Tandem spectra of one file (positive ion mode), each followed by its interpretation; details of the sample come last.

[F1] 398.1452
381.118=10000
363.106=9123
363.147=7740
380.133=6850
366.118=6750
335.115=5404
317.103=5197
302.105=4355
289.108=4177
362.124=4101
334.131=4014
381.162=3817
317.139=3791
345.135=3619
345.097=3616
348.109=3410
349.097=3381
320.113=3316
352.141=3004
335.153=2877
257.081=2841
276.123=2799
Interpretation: Best ion formula, uncertain: C18H24NO9+. Observed at 213 s.

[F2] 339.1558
339.156=10000 = precursor
321.144=3862 = C16H21N2O5+ loss of H2O
307.130=3433 = C15H19N2O5+ loss of CH4O
322.129=1658 = C16H20NO6+ loss of NH3
321.101=1536
279.135=1532 = C14H19N2O4+ loss of C2H4O2
303.130=1260
293.148=1130
293.102=995 = C15H17O6+ loss of CH6N2
289.119=981 = C15H17N2O4+ loss of CH6O2
261.121=970
247.099=916
215.107=909 = C14H15O2+
201.092=845 = C13H13O2+
187.113=784 = C13H15O+
262.108=744 = C14H16NO4+ loss of C2H7NO2
173.096=736 = C12H13O+
275.096=667
189.092=630 = C12H13O2+
294.134=623 = C15H20NO5+ loss of CH3NO
307.092=623
229.087=623 = C14H13O3+
Interpretation: The ion is C16H23N2O6+. This scan alone may not settle the call. Observed at 214 s.
Chance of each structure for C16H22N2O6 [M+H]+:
  Pyriferine b, C=C1CCC(OC)C(=O)C1=C(O)C1(C)NC(=O)CCC(N)C(=O)O1: 11%
  other: 89%

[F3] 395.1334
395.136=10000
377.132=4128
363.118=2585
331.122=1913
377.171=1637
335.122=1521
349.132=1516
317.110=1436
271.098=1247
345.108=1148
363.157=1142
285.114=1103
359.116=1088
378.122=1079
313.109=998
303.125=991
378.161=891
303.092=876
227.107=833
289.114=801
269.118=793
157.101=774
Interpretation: Best ion formula, uncertain: C19H23O9+. This scan alone may not settle the call. Observed at 215 s.

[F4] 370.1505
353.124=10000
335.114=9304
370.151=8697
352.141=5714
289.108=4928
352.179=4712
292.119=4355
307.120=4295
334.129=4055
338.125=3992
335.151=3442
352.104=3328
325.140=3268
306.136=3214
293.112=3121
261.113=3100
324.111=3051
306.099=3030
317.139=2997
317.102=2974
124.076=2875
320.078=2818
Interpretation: Best ion formula, uncertain: C17H24NO8+. Observed at 216 s.

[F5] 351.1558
351.155=10000 = precursor
333.143=2360
319.130=1748 = C16H19N2O5+ loss of CH4O
291.133=927 = C15H19N2O4+ loss of C2H4O2
273.121=904 = C12H19NO6+•
305.147=807
333.103=764
305.106=720
287.130=713
333.183=703
301.118=687 = C16H17N2O4+ loss of CH6O2
277.119=682 = C14H17N2O4+ loss of C3H6O2
334.132=656
291.096=554
213.092=530 = C14H13O2+
315.130=513
215.107=466 = C14H15O2+
227.108=451 = C15H15O2+
231.103=435 = C14H15O3+
287.094=420
259.136=418
173.096=414 = C12H13O+
Interpretation: The ion is C17H23N2O6+. Observed at 216 s.

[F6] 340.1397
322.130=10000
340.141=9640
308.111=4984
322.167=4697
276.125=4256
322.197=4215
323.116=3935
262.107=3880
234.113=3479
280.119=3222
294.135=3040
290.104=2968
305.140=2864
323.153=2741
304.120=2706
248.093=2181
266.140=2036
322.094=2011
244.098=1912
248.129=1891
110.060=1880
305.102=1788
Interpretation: Best ion formula, uncertain: C16H22NO7+. This scan alone may not settle the call. Observed at 216 s.

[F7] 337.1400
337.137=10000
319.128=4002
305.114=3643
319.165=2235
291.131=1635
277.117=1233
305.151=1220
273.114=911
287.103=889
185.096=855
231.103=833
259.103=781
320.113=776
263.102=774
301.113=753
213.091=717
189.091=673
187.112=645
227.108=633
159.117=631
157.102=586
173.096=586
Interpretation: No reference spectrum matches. No formula scored well. Mass differences fit NH3 to 320.113, CH4O to 305.114. Fragments with one fitting formula: 159.117 C12H15+, 157.102 C12H13+. Observed at 217 s.

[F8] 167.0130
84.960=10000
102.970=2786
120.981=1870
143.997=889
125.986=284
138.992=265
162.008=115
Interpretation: Reads as inorganic or metal-containing ion. Observed at 217 s.

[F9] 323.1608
323.162=10000 = precursor
305.150=2073 = C16H21N2O4+ loss of H2O
291.135=1893 = C15H19N2O4+ loss of CH4O
305.112=1201
249.123=1007 = C13H17N2O3+ loss of C3H6O2
291.099=891
306.136=787
277.116=606
189.092=576 = C12H13O2+
263.102=557 = C13H15N2O4+ loss of C3H8O
263.138=538 = C14H19N2O3+ loss of C2H4O2
217.087=528
145.102=514 = C11H13+
245.128=513 = C14H17N2O2+ loss of C2H6O3
287.133=511
233.129=484 = C13H17N2O2+ loss of C3H6O3
124.076=473 = C7H10NO+
173.096=470 = C12H13O+
231.102=439 = C14H15O3+ loss of C2H8N2O2
273.125=426
246.114=423
277.151=417
Interpretation: Best ion formula, uncertain: C16H23N2O5+. Observed at 218 s.

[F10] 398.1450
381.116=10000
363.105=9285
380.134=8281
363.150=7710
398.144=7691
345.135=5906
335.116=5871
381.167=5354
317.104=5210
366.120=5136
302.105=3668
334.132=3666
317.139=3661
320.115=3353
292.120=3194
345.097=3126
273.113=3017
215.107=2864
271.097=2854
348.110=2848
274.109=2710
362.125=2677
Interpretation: Best ion formula, uncertain: C18H24NO9+. Observed at 220 s.

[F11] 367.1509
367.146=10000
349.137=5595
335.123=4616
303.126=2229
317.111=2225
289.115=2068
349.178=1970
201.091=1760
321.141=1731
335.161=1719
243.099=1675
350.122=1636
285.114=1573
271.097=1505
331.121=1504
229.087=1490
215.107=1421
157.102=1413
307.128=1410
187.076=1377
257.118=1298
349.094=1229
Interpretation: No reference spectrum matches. No formula scored well. Fragments with one fitting formula: 157.102 C12H13+. Observed at 221 s.

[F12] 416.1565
381.116=10000
363.106=6770
335.113=5790 = C17H19O7+ loss of CH7NO3
321.098=5094 = C16H17O7+ loss of C2H9NO3
353.124=4638 = C17H21O8+ loss of CH5NO2
399.127=4531
195.114=4454
317.103=4014 = C17H17O6+ loss of CH9NO4
363.146=3629
275.092=3506 = C15H15O5+
289.108=3208 = C16H17O5+
398.193=3091
381.157=3021
349.094=2908
303.088=2868
367.104=2866 = C17H19O9+ loss of CH7NO
307.120=2844
303.124=2539 = C17H19O5+
375.107=2497
247.097=2442 = C14H15O4+
233.081=2341 = C13H13O4+
217.087=2322 = C13H13O3+
Interpretation: Ion C18H26NO10+, likely [M+NH4]+ of C18H22O10; structure open. Observed at 221 s.

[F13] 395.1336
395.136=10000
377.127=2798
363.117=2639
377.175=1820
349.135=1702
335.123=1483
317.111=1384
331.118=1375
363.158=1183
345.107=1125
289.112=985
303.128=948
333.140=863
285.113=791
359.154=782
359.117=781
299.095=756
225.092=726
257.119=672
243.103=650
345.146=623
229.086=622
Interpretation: Best ion formula, uncertain: C19H23O9+. Observed at 222 s.

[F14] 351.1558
351.154=10000 = precursor
333.143=2854
319.129=2542 = C16H19N2O5+ loss of CH4O
291.134=1187 = C15H19N2O4+ loss of C2H4O2
333.101=902
301.119=817 = C16H17N2O4+ loss of CH6O2
273.122=805 = C12H19NO6+•
287.130=770
277.117=688
305.148=660
315.128=607
199.112=559 = C14H15O+
259.099=545
185.096=537 = C13H13O+
275.139=534 = C15H19N2O3+ loss of C2H4O3
245.119=524 = C15H17O3+
333.184=524
241.123=516 = C16H17O2+
334.131=471
305.107=468
213.091=462 = C14H13O2+
319.091=438
Interpretation: Best ion formula, uncertain: C17H23N2O6+. Observed at 222 s.

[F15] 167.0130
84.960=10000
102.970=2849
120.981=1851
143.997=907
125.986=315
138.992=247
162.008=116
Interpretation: Reads as inorganic or metal-containing ion. Observed at 223 s.

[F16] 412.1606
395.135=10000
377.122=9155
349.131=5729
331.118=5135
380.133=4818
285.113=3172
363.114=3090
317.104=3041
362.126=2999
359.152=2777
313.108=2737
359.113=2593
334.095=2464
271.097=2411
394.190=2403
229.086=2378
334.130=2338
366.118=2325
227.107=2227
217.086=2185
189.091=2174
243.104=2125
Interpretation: The ion is C19H26NO9+. Observed at 223 s.

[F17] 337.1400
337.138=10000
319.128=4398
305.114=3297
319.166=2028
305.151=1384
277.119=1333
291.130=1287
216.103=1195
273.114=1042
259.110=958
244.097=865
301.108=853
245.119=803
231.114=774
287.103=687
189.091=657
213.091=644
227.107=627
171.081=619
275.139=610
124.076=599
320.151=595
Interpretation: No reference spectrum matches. No formula scored well. Mass differences fit CH4O to 305.114, C2H4O2 to 277.119. Fragments with one fitting formula: 124.076 C7H10NO+. Observed at 224 s.

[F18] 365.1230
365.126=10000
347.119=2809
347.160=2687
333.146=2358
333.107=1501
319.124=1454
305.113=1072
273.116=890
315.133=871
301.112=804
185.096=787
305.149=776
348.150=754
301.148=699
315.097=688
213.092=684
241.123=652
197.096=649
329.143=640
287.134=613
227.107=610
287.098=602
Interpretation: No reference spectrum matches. No formula scored well. Observed at 225 s.

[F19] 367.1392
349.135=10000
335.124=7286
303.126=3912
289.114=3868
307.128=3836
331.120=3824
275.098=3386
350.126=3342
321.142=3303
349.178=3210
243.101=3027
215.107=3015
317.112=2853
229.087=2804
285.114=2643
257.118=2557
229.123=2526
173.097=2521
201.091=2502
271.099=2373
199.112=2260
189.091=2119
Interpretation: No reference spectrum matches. No formula scored well. Observed at 225 s.

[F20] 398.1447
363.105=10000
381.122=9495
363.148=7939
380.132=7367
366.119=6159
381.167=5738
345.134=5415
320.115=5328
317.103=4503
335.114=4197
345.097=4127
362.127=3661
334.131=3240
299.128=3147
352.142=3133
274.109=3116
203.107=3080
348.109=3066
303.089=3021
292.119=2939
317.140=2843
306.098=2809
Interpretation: Best ion formula, uncertain: C18H24NO9+. Observed at 226 s.

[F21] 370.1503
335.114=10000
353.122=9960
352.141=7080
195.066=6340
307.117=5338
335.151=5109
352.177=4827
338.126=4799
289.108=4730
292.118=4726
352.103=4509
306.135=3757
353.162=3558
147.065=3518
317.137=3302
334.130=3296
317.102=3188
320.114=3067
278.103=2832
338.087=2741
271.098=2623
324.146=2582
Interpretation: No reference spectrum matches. No formula scored well. Mass differences fit H2O to 352.141, H2O + NH3 to 335.114, 2 H2O to 334.130, CH2O2 + H2O to 306.135. Fragments with one fitting formula: 147.065 C6H11O4+. Observed at 228 s.

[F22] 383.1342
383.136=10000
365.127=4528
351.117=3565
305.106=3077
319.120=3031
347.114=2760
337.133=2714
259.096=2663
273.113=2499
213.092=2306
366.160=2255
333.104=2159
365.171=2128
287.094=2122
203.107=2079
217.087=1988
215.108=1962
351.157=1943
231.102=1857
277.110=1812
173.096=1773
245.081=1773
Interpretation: Ion C18H23O9+, likely [M+H]+ of C18H22O9; structure open. Observed at 228 s.

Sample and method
Source given for the study: environmental samples
Instrument: Q Exactive
Study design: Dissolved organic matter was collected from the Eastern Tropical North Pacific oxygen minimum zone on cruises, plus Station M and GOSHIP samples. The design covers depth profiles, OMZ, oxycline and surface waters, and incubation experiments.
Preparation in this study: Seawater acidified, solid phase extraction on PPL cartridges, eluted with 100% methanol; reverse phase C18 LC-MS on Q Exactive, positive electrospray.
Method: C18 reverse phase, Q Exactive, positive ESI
Setting: Station M
Material: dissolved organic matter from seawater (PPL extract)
Extract: solid phase extraction (PPL), methanol
Project: Lab ETNP 2017 and 2018
Tags: DOM, marine metabolomes
